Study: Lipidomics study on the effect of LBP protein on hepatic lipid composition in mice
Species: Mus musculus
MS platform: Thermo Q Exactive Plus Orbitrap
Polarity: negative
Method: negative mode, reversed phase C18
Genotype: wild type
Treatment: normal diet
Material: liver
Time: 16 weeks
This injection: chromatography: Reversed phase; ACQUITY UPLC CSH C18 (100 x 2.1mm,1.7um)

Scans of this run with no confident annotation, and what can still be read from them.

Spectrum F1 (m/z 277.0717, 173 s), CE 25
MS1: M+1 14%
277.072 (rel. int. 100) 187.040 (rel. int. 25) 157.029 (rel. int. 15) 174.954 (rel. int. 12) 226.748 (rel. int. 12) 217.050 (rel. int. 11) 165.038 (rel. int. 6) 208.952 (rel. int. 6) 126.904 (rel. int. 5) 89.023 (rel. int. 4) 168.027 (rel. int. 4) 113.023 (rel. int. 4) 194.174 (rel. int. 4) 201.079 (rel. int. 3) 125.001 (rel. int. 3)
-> Precursor loses C2H4O2 to 217.050. Formula: undetermined. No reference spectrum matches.

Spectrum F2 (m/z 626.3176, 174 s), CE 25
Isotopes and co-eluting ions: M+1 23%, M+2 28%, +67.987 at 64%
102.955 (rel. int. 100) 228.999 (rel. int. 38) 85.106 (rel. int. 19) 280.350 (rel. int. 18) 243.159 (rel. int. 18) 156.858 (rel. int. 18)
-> Best ion formula, uncertain: C27H55ClNNaO9P-. Another ion of the same compound would help confirm this. Estimated probability 0.54.

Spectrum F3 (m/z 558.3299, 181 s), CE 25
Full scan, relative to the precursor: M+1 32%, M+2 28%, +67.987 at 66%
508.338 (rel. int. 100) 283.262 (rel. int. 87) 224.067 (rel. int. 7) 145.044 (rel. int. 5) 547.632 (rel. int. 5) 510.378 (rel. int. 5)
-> Composition C26H54ClNO7P-; not identified further.

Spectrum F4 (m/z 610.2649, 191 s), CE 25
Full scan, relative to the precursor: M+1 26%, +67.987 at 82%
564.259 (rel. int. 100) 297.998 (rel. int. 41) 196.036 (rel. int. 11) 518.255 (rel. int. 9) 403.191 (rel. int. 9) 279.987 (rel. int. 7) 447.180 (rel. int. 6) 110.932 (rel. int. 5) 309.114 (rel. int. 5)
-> Precursor loses CH2O2 to 564.259. Tentative formulas, best first: C30H44NO10S- (score 0.13, explains 94%). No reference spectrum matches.

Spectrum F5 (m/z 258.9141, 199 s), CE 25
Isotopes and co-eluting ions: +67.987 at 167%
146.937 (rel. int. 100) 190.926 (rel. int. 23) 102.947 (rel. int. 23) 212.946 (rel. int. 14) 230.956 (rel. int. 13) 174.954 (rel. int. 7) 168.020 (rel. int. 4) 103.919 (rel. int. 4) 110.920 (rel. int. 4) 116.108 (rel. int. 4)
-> Reads as inorganic or metal-containing ion. Estimated probability 0.80.

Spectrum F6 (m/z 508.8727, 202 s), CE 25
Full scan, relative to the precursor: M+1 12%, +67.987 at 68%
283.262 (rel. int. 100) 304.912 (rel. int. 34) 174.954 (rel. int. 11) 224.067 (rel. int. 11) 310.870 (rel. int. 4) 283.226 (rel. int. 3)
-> Reads as inorganic or metal-containing ion. A better scan would help confirm this. Estimated probability 0.78.

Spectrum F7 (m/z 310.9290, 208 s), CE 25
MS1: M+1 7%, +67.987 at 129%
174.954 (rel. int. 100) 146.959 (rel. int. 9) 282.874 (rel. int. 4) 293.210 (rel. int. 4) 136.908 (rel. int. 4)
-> Reads as inorganic or metal-containing ion. Estimated probability 0.80.

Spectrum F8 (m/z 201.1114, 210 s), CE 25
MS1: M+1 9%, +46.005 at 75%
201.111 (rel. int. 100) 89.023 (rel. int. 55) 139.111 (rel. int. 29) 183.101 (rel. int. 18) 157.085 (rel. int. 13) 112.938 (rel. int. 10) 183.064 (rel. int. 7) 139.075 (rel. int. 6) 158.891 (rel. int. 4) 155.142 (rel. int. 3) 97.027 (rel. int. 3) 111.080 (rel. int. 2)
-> Precursor loses H2O to 183.101. Best ion formula, uncertain: C10H17O4-.

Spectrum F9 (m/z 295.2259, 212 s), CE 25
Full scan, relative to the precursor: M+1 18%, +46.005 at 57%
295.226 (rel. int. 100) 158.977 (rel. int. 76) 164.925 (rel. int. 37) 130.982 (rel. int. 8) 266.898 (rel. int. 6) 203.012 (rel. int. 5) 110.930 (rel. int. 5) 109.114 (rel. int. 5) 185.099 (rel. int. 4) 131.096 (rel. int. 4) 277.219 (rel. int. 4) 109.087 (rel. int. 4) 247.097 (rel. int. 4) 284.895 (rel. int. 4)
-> Reads as inorganic or metal-containing ion. Estimated probability 0.80.

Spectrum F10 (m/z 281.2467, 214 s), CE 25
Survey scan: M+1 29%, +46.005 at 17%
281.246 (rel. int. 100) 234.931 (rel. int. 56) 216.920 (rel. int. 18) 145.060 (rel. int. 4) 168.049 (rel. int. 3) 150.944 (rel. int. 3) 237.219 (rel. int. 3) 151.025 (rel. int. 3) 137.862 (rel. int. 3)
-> Reads as inorganic or metal-containing ion. Estimated probability 0.80.

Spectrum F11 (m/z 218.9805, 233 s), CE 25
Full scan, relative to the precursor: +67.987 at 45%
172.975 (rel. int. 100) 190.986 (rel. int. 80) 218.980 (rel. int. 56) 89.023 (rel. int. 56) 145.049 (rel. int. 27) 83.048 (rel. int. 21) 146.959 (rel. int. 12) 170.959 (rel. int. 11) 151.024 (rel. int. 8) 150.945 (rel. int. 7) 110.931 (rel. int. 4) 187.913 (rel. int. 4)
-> Reads as inorganic or metal-containing ion. Estimated probability 0.80.

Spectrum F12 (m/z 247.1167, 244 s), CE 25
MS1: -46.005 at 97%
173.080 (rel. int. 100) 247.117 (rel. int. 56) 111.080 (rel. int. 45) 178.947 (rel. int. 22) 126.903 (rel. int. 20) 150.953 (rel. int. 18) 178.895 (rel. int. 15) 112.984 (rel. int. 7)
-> Best ion formula, uncertain: C11H19O6-. Another ion of the same compound would help confirm this. Estimated probability 0.65.

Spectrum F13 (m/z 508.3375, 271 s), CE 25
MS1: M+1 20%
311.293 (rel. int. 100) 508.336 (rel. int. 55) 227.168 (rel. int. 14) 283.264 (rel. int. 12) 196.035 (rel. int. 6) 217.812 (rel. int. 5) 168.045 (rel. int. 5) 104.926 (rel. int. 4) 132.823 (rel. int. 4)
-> A weak lead: LPE 20:0, C25H52NO7P, [M-H]-. A better scan would help confirm this. Estimated probability 0.60.

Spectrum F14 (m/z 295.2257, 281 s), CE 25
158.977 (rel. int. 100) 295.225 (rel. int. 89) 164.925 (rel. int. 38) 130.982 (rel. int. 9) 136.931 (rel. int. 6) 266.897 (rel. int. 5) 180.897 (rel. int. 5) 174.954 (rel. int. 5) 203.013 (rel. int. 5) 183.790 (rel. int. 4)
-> Reads as inorganic or metal-containing ion. Estimated probability 0.80. The spectrum may be mixed.

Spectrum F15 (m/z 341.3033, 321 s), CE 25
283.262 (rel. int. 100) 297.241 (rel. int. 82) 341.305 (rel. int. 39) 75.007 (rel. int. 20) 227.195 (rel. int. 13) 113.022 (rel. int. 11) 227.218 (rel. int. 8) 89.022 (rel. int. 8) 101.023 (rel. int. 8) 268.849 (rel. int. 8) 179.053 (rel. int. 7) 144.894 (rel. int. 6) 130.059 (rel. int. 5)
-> Likely formula C21H42O3 ([M-H]-, ion C21H41O3-). A better scan would help confirm this. Estimated probability 0.91. The spectrum may be mixed.
Possible structures for C21H42O3 [M-H]- (probability): Propylene glycol monostearate, CCCCCCCCCCCCCCCCCC(=O)OCC(C)O: 30%; 1-hydroxypropyl octadecanoate, CCCCCCCCCCCCCCCCCC(=O)OC(O)CC: 6%; 3-hydroxypropyl octadecanoate, CCCCCCCCCCCCCCCCCC(=O)OCCCO: 5%; not listed: 59%

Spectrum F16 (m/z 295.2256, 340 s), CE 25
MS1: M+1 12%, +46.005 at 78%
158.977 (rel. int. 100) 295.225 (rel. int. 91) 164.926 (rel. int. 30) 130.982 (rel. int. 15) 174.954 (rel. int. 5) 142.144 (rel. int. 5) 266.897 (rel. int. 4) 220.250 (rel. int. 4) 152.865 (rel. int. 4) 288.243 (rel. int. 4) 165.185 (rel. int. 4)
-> Reads as inorganic or metal-containing ion. Estimated probability 0.80.

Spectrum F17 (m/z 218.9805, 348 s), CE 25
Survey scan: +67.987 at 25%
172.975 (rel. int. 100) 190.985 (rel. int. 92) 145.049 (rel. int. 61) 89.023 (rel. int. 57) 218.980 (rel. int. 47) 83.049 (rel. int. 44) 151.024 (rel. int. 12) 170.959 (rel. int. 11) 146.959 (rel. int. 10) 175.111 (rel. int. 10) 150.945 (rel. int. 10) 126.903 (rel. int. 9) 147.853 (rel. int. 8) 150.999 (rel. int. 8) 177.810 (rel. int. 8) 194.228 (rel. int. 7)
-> Reads as inorganic or metal-containing ion. Estimated probability 0.80.

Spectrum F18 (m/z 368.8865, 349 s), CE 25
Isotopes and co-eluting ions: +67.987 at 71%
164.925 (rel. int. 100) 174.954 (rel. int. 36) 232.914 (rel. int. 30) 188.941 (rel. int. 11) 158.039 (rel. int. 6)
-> Reads as inorganic or metal-containing ion. Estimated probability 0.80.

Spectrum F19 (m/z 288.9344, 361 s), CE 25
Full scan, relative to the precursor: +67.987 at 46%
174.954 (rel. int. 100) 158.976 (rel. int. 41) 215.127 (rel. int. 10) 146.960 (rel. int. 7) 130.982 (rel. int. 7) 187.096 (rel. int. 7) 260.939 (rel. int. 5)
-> Reads as inorganic or metal-containing ion. Estimated probability 0.80.

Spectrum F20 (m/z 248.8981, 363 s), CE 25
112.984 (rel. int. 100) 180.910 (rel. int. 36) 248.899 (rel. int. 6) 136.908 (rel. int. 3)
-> Reads as inorganic or metal-containing ion. Estimated probability 0.80. The spectrum may be mixed.

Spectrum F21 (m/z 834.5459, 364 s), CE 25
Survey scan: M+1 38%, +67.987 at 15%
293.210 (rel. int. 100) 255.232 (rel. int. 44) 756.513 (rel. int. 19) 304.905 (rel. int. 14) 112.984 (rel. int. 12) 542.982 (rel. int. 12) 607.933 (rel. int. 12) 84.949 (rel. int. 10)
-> Best ion formula, uncertain: C43H81NO12P-. Class: Glycerophospholipids. Estimated probability 0.85.

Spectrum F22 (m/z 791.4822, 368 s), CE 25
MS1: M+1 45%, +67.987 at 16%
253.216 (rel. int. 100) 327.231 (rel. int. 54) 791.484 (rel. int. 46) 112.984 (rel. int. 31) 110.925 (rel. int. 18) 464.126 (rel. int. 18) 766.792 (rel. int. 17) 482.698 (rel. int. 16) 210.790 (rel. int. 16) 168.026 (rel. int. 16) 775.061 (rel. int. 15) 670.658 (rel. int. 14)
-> Best ion formula, uncertain: C44H72O10P-.
